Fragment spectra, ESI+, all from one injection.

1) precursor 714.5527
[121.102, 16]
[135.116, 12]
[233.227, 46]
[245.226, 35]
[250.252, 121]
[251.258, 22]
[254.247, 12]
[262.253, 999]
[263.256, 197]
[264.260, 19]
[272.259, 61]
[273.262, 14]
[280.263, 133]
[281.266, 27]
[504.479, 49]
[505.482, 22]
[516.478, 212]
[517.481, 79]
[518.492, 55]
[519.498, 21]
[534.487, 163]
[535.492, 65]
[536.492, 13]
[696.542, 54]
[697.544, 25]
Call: Tentatively the lipid HexCer 34:2;O3 (C40H75NO9, [M+H]+). Estimated probability 0.53. tR 9.9 min.
Peaks:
  233.227 C17H29+
  250.252 C17H32N+
  262.253 C18H32N+
  272.259 C16H34NO2+
  280.263 C18H34NO+
  504.479 C33H62NO2+
  516.478 C34H62NO2+
  518.492 C34H64NO2+
  534.487 C34H64NO3+
  696.542 C40H74NO8+

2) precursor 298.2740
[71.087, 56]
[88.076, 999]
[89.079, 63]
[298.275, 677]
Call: Ion C18H36NO2+, likely [M+H]+ of C18H35NO2; structure open. Estimated probability 0.83. tR 8.2 min.
Peaks:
  88.076 C4H10NO+
  298.275 C18H36NO2+ (precursor)
Possible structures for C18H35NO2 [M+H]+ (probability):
  1-morpholin-4-yltetradecan-1-one, CCCCCCCCCCCCCC(=O)N1CCOCC1 (36%)
  none of these (64%)

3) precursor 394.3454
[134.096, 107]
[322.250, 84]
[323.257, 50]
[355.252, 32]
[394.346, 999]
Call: Tentatively DODPA, CC(C)(C)CC(C)(C)c1ccc(Nc2ccc(C(C)(C)CC(C)(C)C)cc2)cc1 (C28H43N, [M+H]+). Estimated probability 0.69. tR 10.5 min.
Peaks:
  134.096 C9H12N+
  322.250 C23H32N+
  394.346 C28H44N+ (precursor)
Possible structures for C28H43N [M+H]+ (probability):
  DODPA, CC(C)(C)CC(C)(C)c1ccc(Nc2ccc(C(C)(C)CC(C)(C)C)cc2)cc1 (69%)
  CCCCCC(C)(C)c1ccc(Nc2ccc(C(C)(C)CCCCC)cc2)cc1 (12%)
  CCC(C)(C)C(C)(C)c1ccc(Nc2ccc(C(C)(C)C(C)(C)CC)cc2)cc1 (4%)
  none of these (15%)

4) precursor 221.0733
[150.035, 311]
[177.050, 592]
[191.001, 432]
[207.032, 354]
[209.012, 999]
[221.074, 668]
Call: Ion formula probably C11H13N2OS+. A better scan would help confirm this. Much of the strong signal is not assigned to this ion. tR 5.5 min.

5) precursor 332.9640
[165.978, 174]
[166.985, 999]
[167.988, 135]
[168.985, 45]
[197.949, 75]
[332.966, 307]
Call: Reads as inorganic or metal-containing ion. A better scan would help confirm this. Estimated probability 0.78. tR 6.6 min.

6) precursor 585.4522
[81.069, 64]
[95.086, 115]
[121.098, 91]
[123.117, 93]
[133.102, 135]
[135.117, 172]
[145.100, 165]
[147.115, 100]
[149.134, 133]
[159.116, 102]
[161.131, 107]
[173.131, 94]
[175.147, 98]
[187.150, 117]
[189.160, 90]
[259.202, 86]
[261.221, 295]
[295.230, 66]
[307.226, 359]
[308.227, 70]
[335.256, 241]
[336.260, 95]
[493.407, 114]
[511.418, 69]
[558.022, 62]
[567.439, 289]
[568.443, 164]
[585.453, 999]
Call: Ion formula probably C37H61O5+. Estimated probability 0.80. tR 9.7 min.
Peaks:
  81.069 C6H9+
  95.086 C7H11+
  123.117 C9H15+
  133.102 C10H13+
  135.117 C10H15+
  145.100 C11H13+
  149.134 C11H17+
  159.116 C12H15+
  161.131 C12H17+
  173.131 C13H17+
  175.147 C13H19+
  261.221 C18H29O+
  307.226 C19H31O3+
  335.256 C21H35O3+
  493.407 C34H53O2+
  511.418 C34H55O3+
  567.439 C37H59O4+
  585.453 C37H61O5+ (precursor)

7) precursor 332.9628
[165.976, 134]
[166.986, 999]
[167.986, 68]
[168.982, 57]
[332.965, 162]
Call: Reads as inorganic or metal-containing ion. A better scan would help confirm this. Estimated probability 0.75. tR 7.8 min.

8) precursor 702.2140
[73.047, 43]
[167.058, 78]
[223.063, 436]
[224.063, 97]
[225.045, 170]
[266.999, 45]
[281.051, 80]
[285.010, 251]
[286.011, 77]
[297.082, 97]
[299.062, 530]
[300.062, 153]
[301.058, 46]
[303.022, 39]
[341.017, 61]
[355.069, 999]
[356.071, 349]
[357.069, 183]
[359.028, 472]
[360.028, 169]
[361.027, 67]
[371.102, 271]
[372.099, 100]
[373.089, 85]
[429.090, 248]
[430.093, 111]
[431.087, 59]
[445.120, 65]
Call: Reads as siloxane background ion. Estimated probability 0.95. tR 10.0 min.

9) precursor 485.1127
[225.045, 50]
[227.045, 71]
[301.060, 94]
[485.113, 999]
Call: Reads as siloxane background ion. A better scan would help confirm this. Estimated probability 0.93. tR 8.3 min.

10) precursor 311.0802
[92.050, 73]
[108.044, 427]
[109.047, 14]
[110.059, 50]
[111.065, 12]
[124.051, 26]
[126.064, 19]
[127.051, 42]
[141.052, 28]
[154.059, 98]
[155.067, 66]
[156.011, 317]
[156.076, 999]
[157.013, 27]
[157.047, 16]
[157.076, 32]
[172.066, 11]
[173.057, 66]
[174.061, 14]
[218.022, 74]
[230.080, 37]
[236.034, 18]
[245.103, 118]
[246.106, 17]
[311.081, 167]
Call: [M+H]+ of C12H14N4O4S, probably Sulfadimethoxine, COc1cc(NS(=O)(=O)c2ccc(N)cc2)nc(OC)n1. Class: Benzene and substituted derivatives. Estimated probability 0.79. tR 4.4 min.
Peaks:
  92.050 C6H6N+ from *c1ccc(N)cc1
  108.044 C6H6NO+
  127.051 C5H7N2O2+
  154.059 C6H8N3O2+ from *Nc1cc(OC)nc(OC)n1
  156.011 C6H6NO2S+ from *S(=O)(=O)c1ccc(N)cc1
  156.076 C6H10N3O2+ from *Nc1cc(OC)nc(OC)n1
  173.057 C6H9N2O4+
  218.022 C6H8N3O4S+ from *S(=O)(=O)Nc1cc(OC)nc(OC)n1
  245.103 C12H13N4O2+
  311.081 C12H15N4O4S+ (precursor)
Possible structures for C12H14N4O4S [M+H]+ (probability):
  Sulfadimethoxine, COc1cc(NS(=O)(=O)c2ccc(N)cc2)nc(OC)n1 (79%)
  sulphamoprine, COc1cc(OC)nc(NS(=O)(=O)c2ccc(N)cc2)n1 (9%)
  Sulfadoxine, COc1ncnc(NS(=O)(=O)c2ccc(N)cc2)c1OC (5%)
  none of these (7%)

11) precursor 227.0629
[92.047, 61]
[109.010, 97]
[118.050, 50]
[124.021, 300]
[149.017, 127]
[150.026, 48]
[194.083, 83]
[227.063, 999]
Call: Tentatively N-phenyl-1,3-benzothiazol-2-amine, c1ccc(Nc2nc3ccccc3s2)cc1 (C13H10N2S, [M+H]+). Class: Benzothiazoles. Estimated probability 0.55. tR 6.2 min.
Peaks:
  109.010 C6H5S+
  124.021 C6H6NS+
  149.017 C7H5N2S+
  227.063 C13H11N2S+ (precursor)
Possible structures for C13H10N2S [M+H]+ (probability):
  N-phenyl-1,3-benzothiazol-2-amine, c1ccc(Nc2nc3ccccc3s2)cc1 (55%)
  none of these (45%)

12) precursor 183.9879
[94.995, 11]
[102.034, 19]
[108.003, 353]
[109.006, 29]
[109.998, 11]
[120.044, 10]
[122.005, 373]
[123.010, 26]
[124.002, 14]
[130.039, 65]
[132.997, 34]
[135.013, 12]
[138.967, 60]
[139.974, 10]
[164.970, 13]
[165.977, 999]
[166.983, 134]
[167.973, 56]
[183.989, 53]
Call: Tentatively 2-hydroxysulfanyl-1,3-benzothiazole, OSc1nc2ccccc2s1 (C7H5NOS2, [M+H]+). Estimated probability 0.60. tR 4.6 min.
Peaks:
  122.005 C6H4NS+
  165.977 C7H4NS2+
  183.989 C7H6NOS2+ (precursor)
Possible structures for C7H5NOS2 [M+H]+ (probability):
  2-hydroxysulfanyl-1,3-benzothiazole, OSc1nc2ccccc2s1 (60%)
  none of these (40%)

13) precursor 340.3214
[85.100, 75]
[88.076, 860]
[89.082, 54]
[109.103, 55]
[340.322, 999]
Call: Ion formula probably C21H42NO2+. A better scan would help confirm this. Estimated probability 0.72. tR 9.3 min.
Peaks:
  85.100 C6H13+
  88.076 C4H10NO+
  340.322 C21H42NO2+ (precursor)
Possible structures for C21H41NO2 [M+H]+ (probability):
  1-morpholin-4-ylheptadecan-1-one, CCCCCCCCCCCCCCCCC(=O)N1CCOCC1 (18%)
  none of these (82%)

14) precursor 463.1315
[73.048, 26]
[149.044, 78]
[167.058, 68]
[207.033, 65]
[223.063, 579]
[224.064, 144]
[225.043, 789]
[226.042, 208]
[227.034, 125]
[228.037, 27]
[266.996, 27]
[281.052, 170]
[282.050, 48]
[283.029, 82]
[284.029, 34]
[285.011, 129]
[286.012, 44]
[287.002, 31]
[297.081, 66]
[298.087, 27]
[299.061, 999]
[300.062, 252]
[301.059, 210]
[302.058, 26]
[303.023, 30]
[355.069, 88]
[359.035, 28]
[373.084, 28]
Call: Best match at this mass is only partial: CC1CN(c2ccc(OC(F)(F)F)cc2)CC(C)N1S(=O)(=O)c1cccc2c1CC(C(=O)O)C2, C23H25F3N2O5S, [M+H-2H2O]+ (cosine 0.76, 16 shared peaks). No confident formula. tR 8.3 min.

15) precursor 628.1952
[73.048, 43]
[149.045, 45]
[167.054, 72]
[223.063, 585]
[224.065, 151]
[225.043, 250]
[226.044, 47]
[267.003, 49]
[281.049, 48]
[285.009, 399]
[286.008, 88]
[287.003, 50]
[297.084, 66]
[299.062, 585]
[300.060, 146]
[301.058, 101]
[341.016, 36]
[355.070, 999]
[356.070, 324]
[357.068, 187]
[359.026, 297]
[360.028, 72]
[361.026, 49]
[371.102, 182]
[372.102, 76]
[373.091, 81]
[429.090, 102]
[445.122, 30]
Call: Reads as siloxane background ion. Estimated probability 0.95. tR 9.5 min.

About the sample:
Source given for the study: food metagenome
Mass spectrometer: maXis
Preparation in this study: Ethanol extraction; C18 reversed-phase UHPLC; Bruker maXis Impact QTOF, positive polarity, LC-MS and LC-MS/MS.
Sample metadata: food: Copohazu_pulp; setting: Amazon food; material: food; extract: ethanol; method: C18 RP-UHPLC, maXis Impact, positive mode
Data set: UrbanizationGradient Foods
MassIVE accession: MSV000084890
